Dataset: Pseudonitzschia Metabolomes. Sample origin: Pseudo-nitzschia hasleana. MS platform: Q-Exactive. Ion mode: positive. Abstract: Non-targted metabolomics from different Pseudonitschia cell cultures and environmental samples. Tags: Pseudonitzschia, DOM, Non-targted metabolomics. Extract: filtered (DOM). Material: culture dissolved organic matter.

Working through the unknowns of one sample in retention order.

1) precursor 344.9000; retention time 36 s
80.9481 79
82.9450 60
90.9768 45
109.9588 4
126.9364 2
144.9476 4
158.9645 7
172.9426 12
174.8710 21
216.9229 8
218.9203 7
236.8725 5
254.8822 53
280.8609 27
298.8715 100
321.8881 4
Reads as inorganic or metal-containing ion. (p = 0.65)

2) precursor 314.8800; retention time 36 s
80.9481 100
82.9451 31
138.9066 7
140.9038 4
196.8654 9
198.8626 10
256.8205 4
Reads as inorganic or metal-containing ion. (p = 0.65)

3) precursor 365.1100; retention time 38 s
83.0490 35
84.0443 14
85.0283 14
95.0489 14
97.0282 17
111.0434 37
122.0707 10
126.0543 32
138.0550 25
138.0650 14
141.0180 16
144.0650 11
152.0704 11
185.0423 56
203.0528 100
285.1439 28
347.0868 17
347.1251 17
Precursor loses HPO3 to 285.1439. Fragments with one fitting formula: 152.0704 C8H10NO2+, 138.0550 C7H8NO2+, 97.0282 C5H5O2+, 95.0489 C6H7O+, 85.0283 C4H5O2+, 84.0443 C4H6NO+, 83.0490 C5H7O+. No confident formula. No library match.

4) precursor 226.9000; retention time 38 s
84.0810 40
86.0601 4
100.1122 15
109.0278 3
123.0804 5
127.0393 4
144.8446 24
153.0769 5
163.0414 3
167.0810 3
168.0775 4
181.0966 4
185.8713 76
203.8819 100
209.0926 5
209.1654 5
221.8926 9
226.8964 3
No confident formula. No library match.

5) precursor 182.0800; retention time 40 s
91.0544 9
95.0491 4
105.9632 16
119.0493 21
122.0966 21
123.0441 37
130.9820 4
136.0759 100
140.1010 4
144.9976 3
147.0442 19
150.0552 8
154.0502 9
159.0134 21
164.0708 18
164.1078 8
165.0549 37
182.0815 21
Fragments with one fitting formula: 154.0502 C7H8NO3+, 136.0759 C8H10NO+, 123.0441 C7H7O2+, 122.0966 C8H12N+, 91.0544 C7H7+. Commonly read as 136.0759 (tyrosine immonium), though other structures fit. No confident formula. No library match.

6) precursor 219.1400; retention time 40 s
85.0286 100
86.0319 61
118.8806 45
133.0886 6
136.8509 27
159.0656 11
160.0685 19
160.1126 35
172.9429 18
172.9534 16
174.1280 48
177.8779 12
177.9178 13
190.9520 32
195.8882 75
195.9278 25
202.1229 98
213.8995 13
Fragments with one fitting formula: 85.0286 C4H5O2+. No confident formula. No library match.

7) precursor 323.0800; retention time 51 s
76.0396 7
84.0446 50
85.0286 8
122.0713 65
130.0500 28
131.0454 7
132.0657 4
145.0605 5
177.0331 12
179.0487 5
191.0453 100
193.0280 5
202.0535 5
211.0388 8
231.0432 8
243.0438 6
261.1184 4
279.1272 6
Fragments with one fitting formula: 130.0500 C5H8NO3+, 122.0713 C6H8N3+, 85.0286 C4H5O2+, 84.0446 C4H6NO+, 76.0396 C2H6NO2+. Commonly read as 84.0446 (glutamate or glutamine fragment), though other structures fit. No confident formula. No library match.

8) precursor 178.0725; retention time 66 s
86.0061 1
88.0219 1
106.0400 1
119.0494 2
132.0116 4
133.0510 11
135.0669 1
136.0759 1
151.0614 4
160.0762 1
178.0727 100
Ion C7H8N5O+, likely [M+H]+ of C7H7N5O; structure open. This scan alone may not settle the call. (p = 0.78).
Peak formulas, by exact mass: 178.0727 = precursor; 151.0614 = C6H7N4O+ (HCN lost); 135.0669 = C6H7N4+ (HNCO lost); 133.0510 = C6H5N4+ (CH3NO lost); 106.0400 = C5H4N3+ (C2H4N2O lost)

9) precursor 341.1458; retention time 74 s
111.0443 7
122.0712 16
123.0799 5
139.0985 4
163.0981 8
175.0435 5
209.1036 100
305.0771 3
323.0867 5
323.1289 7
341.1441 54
Tentative composition C14H21N4O6+. (p = 0.51).
Peak formulas, by exact mass: 341.1441 = precursor; 209.1036 = C9H13N4O2+; 163.0981 = C8H11N4+; 139.0985 = C6H11N4+; 123.0799 = C8H11O+; 122.0712 = C6H8N3+; 111.0443 = C6H7O2+

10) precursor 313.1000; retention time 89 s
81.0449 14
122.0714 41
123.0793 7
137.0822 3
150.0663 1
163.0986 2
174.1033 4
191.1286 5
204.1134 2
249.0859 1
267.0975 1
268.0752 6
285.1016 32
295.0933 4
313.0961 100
Fragments with one fitting formula: 81.0449 C4H5N2+. No confident formula. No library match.

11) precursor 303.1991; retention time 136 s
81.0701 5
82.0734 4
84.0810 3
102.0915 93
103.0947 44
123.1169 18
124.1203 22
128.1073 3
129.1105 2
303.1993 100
Tentative composition C15H28NO5+. The selected precursor is its M+1 isotope peak. (p = 0.74)

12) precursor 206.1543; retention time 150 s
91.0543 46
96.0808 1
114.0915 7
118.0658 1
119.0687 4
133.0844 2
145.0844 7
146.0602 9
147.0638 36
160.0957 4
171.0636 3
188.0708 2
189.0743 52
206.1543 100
The ion is C13H20NO+. This scan alone may not settle the call.

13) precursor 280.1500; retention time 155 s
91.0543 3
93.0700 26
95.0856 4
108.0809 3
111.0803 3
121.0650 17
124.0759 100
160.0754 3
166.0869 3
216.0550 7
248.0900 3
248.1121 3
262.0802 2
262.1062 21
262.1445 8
Fragments with one fitting formula: 121.0650 C8H9O+. Tentative formulas, best first: C10H22N3O6+ (67% of fragment height). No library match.

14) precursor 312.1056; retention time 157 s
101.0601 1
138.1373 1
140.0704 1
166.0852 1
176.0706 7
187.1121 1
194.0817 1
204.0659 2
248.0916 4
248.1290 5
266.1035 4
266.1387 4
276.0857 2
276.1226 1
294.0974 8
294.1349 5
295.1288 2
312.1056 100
Tentative composition C12H19NNaO7+. This ion alone may not settle the call.

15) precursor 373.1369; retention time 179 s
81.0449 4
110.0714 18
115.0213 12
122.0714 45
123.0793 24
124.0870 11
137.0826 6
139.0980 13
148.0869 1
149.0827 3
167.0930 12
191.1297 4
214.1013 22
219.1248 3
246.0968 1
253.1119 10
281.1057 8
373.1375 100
Tentative composition C17H22N2NaO6+. This ion alone may not settle the call.

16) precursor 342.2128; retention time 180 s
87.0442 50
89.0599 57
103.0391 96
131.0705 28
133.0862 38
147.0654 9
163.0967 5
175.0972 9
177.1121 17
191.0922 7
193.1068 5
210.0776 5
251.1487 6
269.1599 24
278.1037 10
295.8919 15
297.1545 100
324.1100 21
Tentatively CCOC(=O)COCCOCCOCCOCCOCCO or a related isomer (C14H28O8, [M+NH4]+). (p = 0.51).
Peak formulas, by exact mass: 297.1545 = C12H25O8+ (C2H7N lost); 269.1599 = C11H25O7+ (C3H7NO lost); 251.1487 = C11H23O6+ (C3H9NO2 lost); 193.1068 = C8H17O5+; 177.1121 = C8H17O4+; 175.0972 = C8H15O4+; 163.0967 = C7H15O4+; 147.0654 = C6H11O4+; 133.0862 = C6H13O3+; 131.0705 = C6H11O3+; 103.0391 = C4H7O3+; 89.0599 = C4H9O2+; 87.0442 = C4H7O2+
Candidates for C14H28O8 [M+NH4]+, with the chance of each: CCOC(=O)COCCOCCOCCOCCOCCO 0.42; not listed 0.58

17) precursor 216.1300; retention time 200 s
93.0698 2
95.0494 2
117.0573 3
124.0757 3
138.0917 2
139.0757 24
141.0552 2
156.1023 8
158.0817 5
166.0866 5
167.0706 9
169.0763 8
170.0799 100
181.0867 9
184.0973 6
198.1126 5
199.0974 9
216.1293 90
No confident formula. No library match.

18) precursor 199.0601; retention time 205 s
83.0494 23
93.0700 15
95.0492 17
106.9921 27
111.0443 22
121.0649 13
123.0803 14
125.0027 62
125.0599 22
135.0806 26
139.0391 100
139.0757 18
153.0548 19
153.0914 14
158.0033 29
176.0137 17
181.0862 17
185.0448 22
Ion C9H11O5+, likely [M+H]+ of C9H10O5; structure open. (p = 0.85).
Peak formulas, by exact mass: 185.0448 = C8H9O5+ (CH2 lost); 153.0548 = C8H9O3+ (CH2O2 lost); 139.0391 = C7H7O3+ (C2H4O2 lost); 125.0599 = C7H9O2+ (C2H2O3 lost); 121.0649 = C8H9O+ (CH2O4 lost); 111.0443 = C6H7O2+ (C3H4O3 lost); 95.0492 = C6H7O+; 93.0700 = C7H9+; 83.0494 = C5H7O+

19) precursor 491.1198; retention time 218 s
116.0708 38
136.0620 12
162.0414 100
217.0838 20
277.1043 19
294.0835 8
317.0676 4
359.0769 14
Precursor loses C5H8O4 to 359.0769. Fragments with one fitting formula: 162.0414 C6H4N5O+, 136.0620 C5H6N5+, 116.0708 C5H10NO2+. Tentative formulas, best first: C16H23N6O10S+ (95% of fragment height). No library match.

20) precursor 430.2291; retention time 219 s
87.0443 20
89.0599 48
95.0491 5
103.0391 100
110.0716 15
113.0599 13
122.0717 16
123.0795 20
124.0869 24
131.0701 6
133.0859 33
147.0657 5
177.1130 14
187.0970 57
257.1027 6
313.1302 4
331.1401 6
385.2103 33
Fragments with one fitting formula: 133.0859 C6H13O3+, 131.0701 C6H11O3+, 124.0869 C6H10N3+, 122.0717 C6H8N3+, 113.0599 C6H9O2+, 110.0716 C5H8N3+, 103.0391 C4H7O3+, 89.0599 C4H9O2+, 87.0443 C4H7O2+. Commonly read as 133.0859 (polyethylene glycol unit), 89.0599 (polyethylene glycol unit), though other structures fit. No confident formula. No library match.

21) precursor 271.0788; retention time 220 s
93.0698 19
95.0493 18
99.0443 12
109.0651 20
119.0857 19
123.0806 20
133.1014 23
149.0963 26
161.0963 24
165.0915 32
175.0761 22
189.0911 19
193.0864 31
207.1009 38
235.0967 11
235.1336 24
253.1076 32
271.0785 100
Fragments with one fitting formula: 133.1014 C10H13+, 119.0857 C9H11+, 109.0651 C7H9O+, 99.0443 C5H7O2+, 95.0493 C6H7O+, 93.0698 C7H9+. No confident formula. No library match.

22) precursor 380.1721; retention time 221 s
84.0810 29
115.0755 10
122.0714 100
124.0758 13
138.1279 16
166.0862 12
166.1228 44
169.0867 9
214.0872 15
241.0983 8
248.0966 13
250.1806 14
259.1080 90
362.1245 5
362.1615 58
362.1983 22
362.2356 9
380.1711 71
Precursor loses H2O to 362.1615. Tentative formulas, best first: C20H22N5O3+ (78% of fragment height). If right, neutral C20H21N5O3, [M+H]+. If C20H22N5O3+: peaks explained: 362.1615 C20H20N5O2+, 259.1080 C14H15N2O3+, 241.0983 C14H13N2O2+, 214.0872 C13H12NO2+, 169.0867 C9H13O3+, 166.1228 C10H16NO+, 166.0862 C9H12NO2+, 138.1279 C9H16N+, 122.0714 C6H8N3+, 115.0755 C6H11O2+, 84.0810 C5H10N+. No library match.

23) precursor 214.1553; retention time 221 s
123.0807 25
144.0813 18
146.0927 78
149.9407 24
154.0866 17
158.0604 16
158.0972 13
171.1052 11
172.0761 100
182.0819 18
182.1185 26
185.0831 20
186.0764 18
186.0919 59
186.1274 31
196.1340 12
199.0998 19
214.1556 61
Ion C10H20N3O2+, likely [M+H]+ of C10H19N3O2; structure open.

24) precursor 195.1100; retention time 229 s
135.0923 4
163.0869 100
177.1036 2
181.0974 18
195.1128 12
Ion C10H15N2O2+, likely [M+H]+ of C10H14N2O2; structure open. (p = 0.90).
Peak formulas, by exact mass: 195.1128 = precursor; 181.0974 = C9H13N2O2+ (CH2 lost); 163.0869 = C9H11N2O+ (CH4O lost); 135.0923 = C8H11N2+ (C2H4O2 lost)

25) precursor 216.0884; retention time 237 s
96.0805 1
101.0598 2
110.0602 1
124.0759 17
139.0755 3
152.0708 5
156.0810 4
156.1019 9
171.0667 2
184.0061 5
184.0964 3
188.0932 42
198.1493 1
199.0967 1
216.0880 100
Precursor loses CO to 188.0932. Fragments with one fitting formula: 156.1019 C8H14NO2+, 156.0810 C11H10N+, 152.0708 C8H10NO2+, 124.0759 C7H10NO+. No confident formula. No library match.
